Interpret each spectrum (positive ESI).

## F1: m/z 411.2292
145.0273 : 417
313.2585 : 404
365.2242 : 1066 "C23H29N2O2+ loss of CH2O2"
411.2283 : 10000 "precursor"
Interpretation: Best ion formula, uncertain: C24H31N2O4+. Confidence 0.59. Retention time: 5.2 min.

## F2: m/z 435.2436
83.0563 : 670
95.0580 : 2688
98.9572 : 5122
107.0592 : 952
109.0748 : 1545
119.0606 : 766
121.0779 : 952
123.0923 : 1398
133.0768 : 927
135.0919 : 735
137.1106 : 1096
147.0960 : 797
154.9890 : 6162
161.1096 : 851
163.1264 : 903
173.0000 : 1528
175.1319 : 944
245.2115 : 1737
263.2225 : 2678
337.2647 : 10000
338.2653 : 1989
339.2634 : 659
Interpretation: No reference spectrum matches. No confident formula. Precursor loses H3PO4 to 337.2647. Fragments with one fitting formula: 135.0919 C8H11N2+, 123.0923 C7H11N2+, 119.0606 C7H7N2+. Retention time: 5.1 min.

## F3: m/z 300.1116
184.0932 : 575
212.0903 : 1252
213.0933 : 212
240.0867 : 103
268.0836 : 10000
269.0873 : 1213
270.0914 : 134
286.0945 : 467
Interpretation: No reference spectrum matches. Ranked ion formulas (unconfirmed): C10H22NO7S+ (48% of fragment height). Precursor loses CH4O to 268.0836. Retention time: 4.2 min.

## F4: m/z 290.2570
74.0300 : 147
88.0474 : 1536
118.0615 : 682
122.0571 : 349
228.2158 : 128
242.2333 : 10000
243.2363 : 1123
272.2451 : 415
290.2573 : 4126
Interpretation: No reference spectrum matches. No confident formula. Retention time: 4.2 min.

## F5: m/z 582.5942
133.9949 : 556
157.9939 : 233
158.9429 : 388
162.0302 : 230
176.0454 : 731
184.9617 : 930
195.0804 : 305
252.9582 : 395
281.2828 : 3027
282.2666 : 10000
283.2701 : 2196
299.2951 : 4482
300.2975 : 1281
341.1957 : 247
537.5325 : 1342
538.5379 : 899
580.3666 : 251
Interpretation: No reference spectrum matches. Ranked ion formulas (unconfirmed): C36H76N3O2+ (56% of fragment height). Retention time: 8.7 min.

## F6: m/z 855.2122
123.0180 : 193
149.0221 : 260
284.9946 : 193 "C3H9O15+"
297.0754 : 180 "C17H13O5+"
299.0495 : 165
355.0604 : 646
356.0598 : 498
357.0561 : 543
358.0595 : 180
361.0229 : 275
371.0928 : 356 "C23H15O5+"
372.0919 : 178
373.0860 : 168
429.0850 : 250 "C12H22NaO15+"
851.4428 : 165
853.5966 : 173
855.2087 : 10000 "precursor"
Interpretation: Best ion formula, uncertain: C42H40NaO18+. Confidence 0.82. Retention time: 7.7 min.

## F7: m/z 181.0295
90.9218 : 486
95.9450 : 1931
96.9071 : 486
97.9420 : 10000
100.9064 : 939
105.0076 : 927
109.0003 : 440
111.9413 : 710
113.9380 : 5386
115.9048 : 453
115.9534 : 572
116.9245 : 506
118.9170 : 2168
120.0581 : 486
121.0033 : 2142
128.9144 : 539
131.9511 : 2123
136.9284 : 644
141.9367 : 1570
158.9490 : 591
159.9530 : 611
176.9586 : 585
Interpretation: Reads as inorganic or metal-containing ion. Confidence 0.80. Retention time: 9.8 min.

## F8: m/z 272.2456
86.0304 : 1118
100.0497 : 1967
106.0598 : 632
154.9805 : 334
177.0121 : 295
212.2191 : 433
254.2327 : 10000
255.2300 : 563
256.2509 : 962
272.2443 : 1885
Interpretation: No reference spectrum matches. Ranked ion formulas (unconfirmed): C13H30N5O+ (56% of fragment height). Fragments with one fitting formula: 100.0497 C3H6N3O+. Retention time: 4.3 min.

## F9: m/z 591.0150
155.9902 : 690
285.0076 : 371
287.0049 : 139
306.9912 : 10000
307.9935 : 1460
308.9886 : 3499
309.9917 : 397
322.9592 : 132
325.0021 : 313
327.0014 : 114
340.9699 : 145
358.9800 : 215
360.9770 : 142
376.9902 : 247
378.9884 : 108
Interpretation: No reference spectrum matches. Ranked ion formulas (unconfirmed): C22H17NaO16P+ (100% of fragment height). Retention time: 2.8 min.

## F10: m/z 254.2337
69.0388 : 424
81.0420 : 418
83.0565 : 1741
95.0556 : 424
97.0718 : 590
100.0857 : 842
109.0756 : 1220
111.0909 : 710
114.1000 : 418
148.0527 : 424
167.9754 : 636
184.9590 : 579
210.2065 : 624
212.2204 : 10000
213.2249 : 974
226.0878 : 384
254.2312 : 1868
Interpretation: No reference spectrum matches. No confident formula. Fragments with one fitting formula: 111.0909 C6H11N2+, 109.0756 C6H9N2+. Retention time: 9.2 min.

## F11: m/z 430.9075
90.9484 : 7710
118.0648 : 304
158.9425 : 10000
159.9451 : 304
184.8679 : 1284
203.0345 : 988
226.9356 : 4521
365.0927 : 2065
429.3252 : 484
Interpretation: Reads as inorganic or metal-containing ion. Confidence 0.80. Retention time: 9.3 min.

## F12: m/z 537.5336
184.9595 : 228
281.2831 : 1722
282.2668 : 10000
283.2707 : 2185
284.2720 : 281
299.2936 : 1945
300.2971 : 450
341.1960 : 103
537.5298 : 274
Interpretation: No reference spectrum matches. Ranked ion formulas (unconfirmed): C34H69N2O2+ (68% of fragment height). Retention time: 8.7 min.

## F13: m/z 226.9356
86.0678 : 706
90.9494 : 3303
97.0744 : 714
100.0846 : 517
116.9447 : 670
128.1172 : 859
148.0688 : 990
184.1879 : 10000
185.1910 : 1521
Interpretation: Reads as inorganic or metal-containing ion. A better scan would help confirm this. Confidence 0.78. Retention time: 9.2 min.

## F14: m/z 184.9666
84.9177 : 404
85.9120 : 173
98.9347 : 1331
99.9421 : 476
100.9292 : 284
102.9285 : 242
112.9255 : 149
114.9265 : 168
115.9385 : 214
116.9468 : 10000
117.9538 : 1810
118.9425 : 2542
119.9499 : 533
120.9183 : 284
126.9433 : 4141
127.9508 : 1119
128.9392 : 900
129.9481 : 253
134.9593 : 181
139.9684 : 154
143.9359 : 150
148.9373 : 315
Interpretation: Reads as inorganic or metal-containing ion. Confidence 0.80. Retention time: 9.4 min.

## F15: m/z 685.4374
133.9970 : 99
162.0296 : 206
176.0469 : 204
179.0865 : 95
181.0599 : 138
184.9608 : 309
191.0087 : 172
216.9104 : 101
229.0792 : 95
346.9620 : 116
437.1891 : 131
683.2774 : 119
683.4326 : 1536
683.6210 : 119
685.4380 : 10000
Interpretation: Best ion formula, uncertain: C42H63NaO4P+. This ion alone may not settle the call. Retention time: 8.4 min.

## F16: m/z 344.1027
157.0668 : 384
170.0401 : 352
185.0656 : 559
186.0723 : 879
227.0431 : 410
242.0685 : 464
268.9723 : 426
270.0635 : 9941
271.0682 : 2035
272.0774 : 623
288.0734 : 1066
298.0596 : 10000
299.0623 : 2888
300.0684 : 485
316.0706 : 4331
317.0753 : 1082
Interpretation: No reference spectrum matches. No confident formula. Precursor loses C2H4 to 316.0706, C2H6O to 298.0596. Retention time: 3.5 min.

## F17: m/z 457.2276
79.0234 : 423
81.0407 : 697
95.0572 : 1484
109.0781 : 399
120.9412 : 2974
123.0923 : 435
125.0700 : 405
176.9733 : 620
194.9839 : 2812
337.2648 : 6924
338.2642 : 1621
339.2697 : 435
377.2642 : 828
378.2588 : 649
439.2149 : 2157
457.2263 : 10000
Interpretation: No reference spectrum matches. No confident formula. Precursor loses H2O to 439.2149. Fragments with one fitting formula: 123.0923 C7H11N2+. Retention time: 5.1 min.

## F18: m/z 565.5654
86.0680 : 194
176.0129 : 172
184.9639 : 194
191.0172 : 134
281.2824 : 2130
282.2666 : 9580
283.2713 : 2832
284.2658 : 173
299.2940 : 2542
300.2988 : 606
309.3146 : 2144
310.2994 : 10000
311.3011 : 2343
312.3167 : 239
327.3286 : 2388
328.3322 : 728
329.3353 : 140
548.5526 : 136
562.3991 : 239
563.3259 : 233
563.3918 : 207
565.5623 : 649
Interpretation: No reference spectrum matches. Ranked ion formulas (unconfirmed): C36H73N2O2+ (56% of fragment height). Retention time: 7.3 min.

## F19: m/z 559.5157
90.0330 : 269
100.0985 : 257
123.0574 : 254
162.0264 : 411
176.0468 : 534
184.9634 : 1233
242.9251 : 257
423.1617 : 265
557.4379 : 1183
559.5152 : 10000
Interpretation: Reads as inorganic or metal-containing ion. A better scan would help confirm this. Confidence 0.78. Retention time: 8.6 min.

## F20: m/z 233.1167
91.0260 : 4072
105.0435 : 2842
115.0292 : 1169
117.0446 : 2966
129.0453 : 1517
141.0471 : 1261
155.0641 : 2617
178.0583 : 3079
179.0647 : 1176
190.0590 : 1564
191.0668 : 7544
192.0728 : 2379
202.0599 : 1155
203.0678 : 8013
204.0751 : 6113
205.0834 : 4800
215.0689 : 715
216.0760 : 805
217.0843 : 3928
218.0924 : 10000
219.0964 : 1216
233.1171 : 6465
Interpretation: Best ion formula, uncertain: C14H17O3+. This spectrum alone may not be enough to confirm it. Much of the strong signal is not assigned to this ion. Retention time: 3.8 min.

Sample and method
Instrument: impact HD
Run type: pooled QC
Dataset: Mount Pisgah Mushrooms 2019 Samples
Accession: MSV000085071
